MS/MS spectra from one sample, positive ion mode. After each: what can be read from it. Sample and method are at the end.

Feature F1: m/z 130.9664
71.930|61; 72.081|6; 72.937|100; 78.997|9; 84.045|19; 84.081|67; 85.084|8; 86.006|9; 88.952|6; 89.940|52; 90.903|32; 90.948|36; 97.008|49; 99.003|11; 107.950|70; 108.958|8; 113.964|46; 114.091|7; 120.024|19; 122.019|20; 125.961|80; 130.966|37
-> Reads as inorganic or metal-containing ion. tR 39 s.

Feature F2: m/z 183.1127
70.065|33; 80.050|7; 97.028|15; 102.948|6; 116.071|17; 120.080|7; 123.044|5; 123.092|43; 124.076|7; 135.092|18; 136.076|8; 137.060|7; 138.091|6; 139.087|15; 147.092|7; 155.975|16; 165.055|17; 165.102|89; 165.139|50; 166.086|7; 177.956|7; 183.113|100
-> C9H15N2O2+; most likely C9H14N2O2 as [M+H]+. No structure assigned. tR 49 s.
Assigned peaks: 70.065 C4H8N+ | 80.050 C5H6N+ | 97.028 C5H5O2+ (C4H10N2 lost) | 116.071 C5H10NO2+ (C4H5N lost) | 120.080 C8H10N+ (CH5NO2 lost) | 123.044 C7H7O2+ (C2H8N2 lost) | 123.092 C7H11N2+ (C2H4O2 lost) | 124.076 C7H10NO+ (C2H5NO lost) | 135.092 C8H11N2+ (CH4O2 lost) | 136.076 C8H10NO+ (CH5NO lost) | 137.060 C8H9O2+ (CH6N2 lost) | 138.091 C8H12NO+ (CH3NO lost) | 139.087 C7H11N2O+ (C2H4O lost) | 147.092 C9H11N2+ (2 H2O lost) | 165.102 C9H13N2O+ (H2O lost) | 166.086 C9H12NO2+ (NH3 lost) | 183.113 C9H15N2O2+ (precursor)

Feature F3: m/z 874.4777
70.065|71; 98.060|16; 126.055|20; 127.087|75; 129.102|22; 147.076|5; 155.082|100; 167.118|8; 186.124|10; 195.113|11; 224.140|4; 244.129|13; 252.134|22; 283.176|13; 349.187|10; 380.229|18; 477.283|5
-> C40H64N11O11+; most likely C40H63N11O11 as [M+H]+. No structure assigned. tR 28 s.
Candidates for C40H63N11O11 [M+H]+, with the chance of each: NCCCCC(NC(=O)CNC(=O)C1CCCN1C(=O)C1CCCN1C(=O)C1CCCN1C(=O)C1CCCN1C(=O)CN)C(=O)N1CCCC1C(=O)NC(CCC(N)=O)C(=O)O (in silico): 14% | not listed: 86%
Assigned peaks: 70.065 C4H8N+ | 98.060 C5H8NO+ | 126.055 C6H8NO2+ | 127.087 C6H11N2O+ | 129.102 C6H13N2O+ | 147.076 C5H11N2O3+ | 155.082 C7H11N2O2+ | 167.118 C9H15N2O+ | 186.124 C8H16N3O2+ | 195.113 C10H15N2O2+ | 224.140 C11H18N3O2+ | 244.129 C10H18N3O4+ | 252.134 C12H18N3O3+

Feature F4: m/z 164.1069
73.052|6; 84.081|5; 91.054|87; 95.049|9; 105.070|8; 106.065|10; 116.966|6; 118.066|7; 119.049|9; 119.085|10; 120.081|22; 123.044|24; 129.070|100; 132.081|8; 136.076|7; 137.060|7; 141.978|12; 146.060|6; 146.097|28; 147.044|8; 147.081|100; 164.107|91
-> Tentatively 3-amino-4-phenylbutan-2-one, CC(=O)C(N)Cc1ccccc1 (C10H13NO, [M+H]+). tR 47 s.
Candidates for C10H13NO [M+H]+, with the chance of each: 3-amino-4-phenylbutan-2-one, CC(=O)C(N)Cc1ccccc1: 67% | not listed: 33%
Assigned peaks: 84.081 C5H10N+ (C5H4O lost) | 91.054 C7H7+ (C3H7NO lost) | 95.049 C6H7O+ (C4H7N lost) | 105.070 C8H9+ (C2H5NO lost) | 106.065 C7H8N+ (C3H6O lost) | 118.066 C8H8N+ (C2H6O lost) | 119.049 C8H7O+ (C2H7N lost) | 119.085 C9H11+ (CH3NO lost) | 120.081 C8H10N+ (C2H4O lost) | 129.070 C10H9+ (H2O + NH3 lost) | 132.081 C9H10N+ (CH4O lost) | 136.076 C8H10NO+ (C2H4 lost) | 146.097 C10H12N+ (H2O lost) | 147.081 C10H11O+ (NH3 lost) | 164.107 C10H14NO+ (precursor)

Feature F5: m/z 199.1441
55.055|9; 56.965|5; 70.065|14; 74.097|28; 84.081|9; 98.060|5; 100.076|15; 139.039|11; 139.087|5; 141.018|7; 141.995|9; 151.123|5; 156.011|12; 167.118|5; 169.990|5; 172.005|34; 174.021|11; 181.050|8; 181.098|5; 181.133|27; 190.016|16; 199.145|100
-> Tentative composition C10H19N2O2+. tR 31 s.
Assigned peaks: 55.055 C4H7+ | 70.065 C4H8N+ | 74.097 C4H12N+ | 84.081 C5H10N+ | 98.060 C5H8NO+ | 100.076 C5H10NO+ (C5H9NO lost) | 139.087 C7H11N2O+ (C3H8O lost) | 151.123 C9H15N2+ (CH4O2 lost) | 167.118 C9H15N2O+ (CH4O lost) | 181.133 C10H17N2O+ (H2O lost) | 199.145 C10H19N2O2+ (precursor)

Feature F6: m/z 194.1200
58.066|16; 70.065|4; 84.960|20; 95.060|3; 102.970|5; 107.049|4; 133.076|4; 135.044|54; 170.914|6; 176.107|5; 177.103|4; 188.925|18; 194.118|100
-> Small ions: 58.066 C3H8N+. tR 37 s.

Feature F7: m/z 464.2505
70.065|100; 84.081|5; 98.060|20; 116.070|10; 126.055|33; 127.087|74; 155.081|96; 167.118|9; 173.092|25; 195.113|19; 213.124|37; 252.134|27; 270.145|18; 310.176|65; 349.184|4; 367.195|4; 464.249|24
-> [M+H]+ of C22H33N5O6; probably NCC(=O)N1CCCC1C(=O)N1CCCC1C(=O)N1CCCC1C(=O)N1CCCC1C(=O)O or a near isomer. Class: Polypeptides. tR 35 s.
Candidates for C22H33N5O6 [M+H]+, with the chance of each: NCC(=O)N1CCCC1C(=O)N1CCCC1C(=O)N1CCCC1C(=O)N1CCCC1C(=O)O: 75% | not listed: 25%
Assigned peaks: 70.065 C4H8N+ | 84.081 C5H10N+ | 98.060 C5H8NO+ | 116.070 C5H10NO2+ | 126.055 C6H8NO2+ | 127.087 C6H11N2O+ | 155.081 C7H11N2O2+ | 167.118 C9H15N2O+ | 173.092 C7H13N2O3+ | 195.113 C10H15N2O2+ | 213.124 C10H17N2O3+ | 252.134 C12H18N3O3+ | 270.145 C12H20N3O4+ | 310.176 C15H24N3O4+ | 464.249 C22H34N5O6+ (precursor)

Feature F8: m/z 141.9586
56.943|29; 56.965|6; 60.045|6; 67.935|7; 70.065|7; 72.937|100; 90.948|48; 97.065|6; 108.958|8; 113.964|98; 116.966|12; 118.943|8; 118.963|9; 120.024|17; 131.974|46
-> Reads as inorganic or metal-containing ion. tR 44 s.

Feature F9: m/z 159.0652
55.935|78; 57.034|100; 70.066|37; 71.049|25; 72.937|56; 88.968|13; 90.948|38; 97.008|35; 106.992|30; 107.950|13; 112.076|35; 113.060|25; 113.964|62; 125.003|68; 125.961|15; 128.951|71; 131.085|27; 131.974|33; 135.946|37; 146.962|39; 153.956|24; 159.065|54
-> Losses from the precursor: CH2O2 to 113.060. Small ions: 113.060 C6H9O2+, 71.049 C4H7O+, 57.034 C3H5O+. tR 35 s.

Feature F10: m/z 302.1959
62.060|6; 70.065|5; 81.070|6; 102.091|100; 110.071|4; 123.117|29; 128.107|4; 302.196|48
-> Tentatively CC1(C)CC(OC(=O)CCC(=O)O)CC(C)(C)N1CCO (C15H27NO5, [M+H]+). tR 40 s.
Candidates for C15H27NO5 [M+H]+, with the chance of each: CC1(C)CC(OC(=O)CCC(=O)O)CC(C)(C)N1CCO: 65% | CC1(C)CC(O)CC(C)(C)N1CCOC(=O)CCC(=O)O: 5% | CCON1C(C)(C)CC(OC(=O)CCC(=O)O)CC1(C)C: 4% | CC(O)N1C(C)(C)CC(OC(=O)CCC(=O)O)CC1(C)C: 3% | not listed: 23%
Assigned peaks: 62.060 C2H8NO+ | 70.065 C4H8N+ | 81.070 C6H9+ | 102.091 C5H12NO+ | 123.117 C9H15+ | 128.107 C7H14NO+ | 302.196 C15H28NO5+ (precursor)

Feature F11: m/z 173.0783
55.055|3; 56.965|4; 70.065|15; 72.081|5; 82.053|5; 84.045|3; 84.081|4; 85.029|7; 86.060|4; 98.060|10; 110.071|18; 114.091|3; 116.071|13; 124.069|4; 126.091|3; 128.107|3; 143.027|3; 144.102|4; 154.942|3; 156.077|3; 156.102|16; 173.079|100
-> Small ions: 156.077 C6H10N3O2+, 116.071 C5H10NO2+, 110.071 C5H8N3+, 98.060 C5H8NO+, 70.065 C4H8N+. tR 25 s.

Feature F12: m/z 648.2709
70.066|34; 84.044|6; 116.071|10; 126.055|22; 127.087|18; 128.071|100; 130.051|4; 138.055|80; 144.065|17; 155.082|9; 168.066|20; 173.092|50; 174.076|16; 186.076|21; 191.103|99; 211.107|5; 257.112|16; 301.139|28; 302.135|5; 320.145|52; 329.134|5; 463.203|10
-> C26H42N5O14+; most likely C26H41N5O14 as [M+H]+. No structure assigned. tR 30 s.
Candidates, with the chance of each: CC(=O)NC1C2OCC(O2)C(O)C1OC(C)C(=O)NC(C)C(=O)NC(CCC(=O)NC(CCCC(N)C(=O)O)C(=O)O)C(=O)O as [M+H]+: 21% | CC(=O)NC1C(O)OC(CO)C(O)C1OC(C)C(=O)NC(C)C(=O)NC(CCC(=O)NC(CCCC(N)C(=O)O)C(=O)O)C(=O)O as [M+H-H2O]+: 13% | not listed: 66%
Assigned peaks: 70.066 C4H8N+ | 84.044 C4H6NO+ | 116.071 C5H10NO2+ | 126.055 C6H8NO2+ | 127.087 C6H11N2O+ | 128.071 C6H10NO2+ | 130.051 C5H8NO3+ | 138.055 C7H8NO2+ | 144.065 C6H10NO3+ | 155.082 C7H11N2O2+ | 168.066 C8H10NO3+ | 173.092 C7H13N2O3+ | 174.076 C7H12NO4+ | 186.076 C8H12NO4+ | 191.103 C7H15N2O4+ | 211.107 C10H15N2O3+ | 257.112 C9H15N5O4+• | 301.139 C13H21N2O6+ | 302.135 C12H20N3O6+ | 320.145 C12H22N3O7+

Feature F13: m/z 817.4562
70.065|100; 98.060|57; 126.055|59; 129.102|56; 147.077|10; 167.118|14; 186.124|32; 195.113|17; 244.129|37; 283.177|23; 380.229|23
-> Tentative composition C38H61N10O10+. tR 26 s.
Assigned peaks: 70.065 C4H8N+ | 98.060 C5H8NO+ | 126.055 C6H8NO2+ | 129.102 C6H13N2O+ | 147.077 C5H11N2O3+ | 167.118 C9H15N2O+ | 186.124 C8H16N3O2+ | 195.113 C10H15N2O2+ | 244.129 C10H18N3O4+ | 283.177 C13H23N4O3+

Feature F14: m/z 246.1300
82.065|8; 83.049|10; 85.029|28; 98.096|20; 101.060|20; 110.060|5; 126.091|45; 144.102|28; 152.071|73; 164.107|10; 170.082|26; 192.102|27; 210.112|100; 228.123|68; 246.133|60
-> Small ions: 82.065 C5H8N+. tR 51 s.

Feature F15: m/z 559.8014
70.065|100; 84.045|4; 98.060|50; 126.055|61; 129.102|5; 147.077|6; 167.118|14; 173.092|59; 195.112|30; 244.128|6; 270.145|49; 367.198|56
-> Small ions: 173.092 C7H13N2O3+, 167.118 C9H15N2O+, 147.077 C5H11N2O3+, 126.055 C6H8NO2+, 98.060 C5H8NO+, 70.065 C4H8N+. tR 37 s.

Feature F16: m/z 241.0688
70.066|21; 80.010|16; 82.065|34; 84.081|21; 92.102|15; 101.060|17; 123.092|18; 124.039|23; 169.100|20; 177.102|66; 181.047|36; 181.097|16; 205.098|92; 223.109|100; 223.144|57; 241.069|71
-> Losses from the precursor: C2H4O2 to 181.047. Small ions: 124.039 C6H6NO2+, 101.060 C5H9O2+, 82.065 C5H8N+, 70.066 C4H8N+. tR 42 s.

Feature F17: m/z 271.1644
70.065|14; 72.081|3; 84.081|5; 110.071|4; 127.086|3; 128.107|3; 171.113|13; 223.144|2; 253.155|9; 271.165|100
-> Tentative composition C13H23N2O4+. tR 38 s.
Assigned peaks: 70.065 C4H8N+ | 72.081 C4H10N+ | 84.081 C5H10N+ | 127.086 C6H11N2O+ | 128.107 C7H14NO+ | 171.113 C8H15N2O2+ | 223.144 C12H19N2O2+ (CH4O2 lost) | 253.155 C13H21N2O3+ (H2O lost) | 271.165 C13H23N2O4+ (precursor)

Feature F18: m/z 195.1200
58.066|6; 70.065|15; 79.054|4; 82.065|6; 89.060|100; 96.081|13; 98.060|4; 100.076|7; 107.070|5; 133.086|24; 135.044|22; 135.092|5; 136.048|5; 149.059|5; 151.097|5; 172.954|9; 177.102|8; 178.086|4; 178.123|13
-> Small ions: 100.076 C5H10NO+, 96.081 C6H10N+, 82.065 C5H8N+, 70.065 C4H8N+. tR 34 s.

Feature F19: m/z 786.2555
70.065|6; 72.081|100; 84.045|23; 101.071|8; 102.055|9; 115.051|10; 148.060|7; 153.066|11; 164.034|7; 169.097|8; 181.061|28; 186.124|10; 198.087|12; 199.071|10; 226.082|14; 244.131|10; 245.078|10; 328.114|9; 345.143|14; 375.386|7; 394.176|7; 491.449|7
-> Small ions: 169.097 C8H13N2O2+, 153.066 C7H9N2O2+, 115.051 C4H7N2O2+, 102.055 C4H8NO2+, 101.071 C4H9N2O+, 84.045 C4H6NO+, 72.081 C4H10N+, 70.065 C4H8N+. tR 26 s.

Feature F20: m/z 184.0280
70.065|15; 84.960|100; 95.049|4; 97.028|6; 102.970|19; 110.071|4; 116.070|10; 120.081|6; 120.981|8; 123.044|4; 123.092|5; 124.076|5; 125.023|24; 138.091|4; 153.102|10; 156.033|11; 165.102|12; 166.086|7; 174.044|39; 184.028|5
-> Reads as inorganic or metal-containing ion. tR 32 s.

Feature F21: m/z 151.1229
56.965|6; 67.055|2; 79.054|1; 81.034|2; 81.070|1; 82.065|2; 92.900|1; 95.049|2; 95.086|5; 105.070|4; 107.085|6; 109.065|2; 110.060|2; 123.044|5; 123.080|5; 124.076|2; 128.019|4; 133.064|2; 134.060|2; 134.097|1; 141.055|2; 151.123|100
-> Composition C9H15N2+; not identified further. This scan alone may not settle the call. tR 46 s.

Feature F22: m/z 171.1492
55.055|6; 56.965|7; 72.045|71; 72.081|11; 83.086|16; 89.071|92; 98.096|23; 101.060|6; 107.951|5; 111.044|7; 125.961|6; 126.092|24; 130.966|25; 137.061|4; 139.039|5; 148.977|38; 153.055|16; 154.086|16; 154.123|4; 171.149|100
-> C9H19N2O+; most likely C9H18N2O as [M+H]+. No structure assigned. This scan alone may not settle the call. tR 42 s.
Assigned peaks: 55.055 C4H7+ | 72.045 C3H6NO+ (C6H13N lost) | 72.081 C4H10N+ (C5H9NO lost) | 83.086 C6H11+ (C3H8N2O lost) | 89.071 C3H9N2O+ (C6H10 lost) | 98.096 C6H12N+ (C3H7NO lost) | 126.092 C7H12NO+ (C2H7N lost) | 154.123 C9H16NO+ (NH3 lost) | 171.149 C9H19N2O+ (precursor)

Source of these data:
Organism: Homo sapiens
Instrument: Q Exactive
Preparation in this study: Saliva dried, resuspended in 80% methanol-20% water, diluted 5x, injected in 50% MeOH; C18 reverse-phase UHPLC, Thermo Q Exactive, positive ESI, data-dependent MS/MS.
Material: saliva
Extract: 80% methanol
Time: 12:00 h
Project: SEED - Saliva Dataset
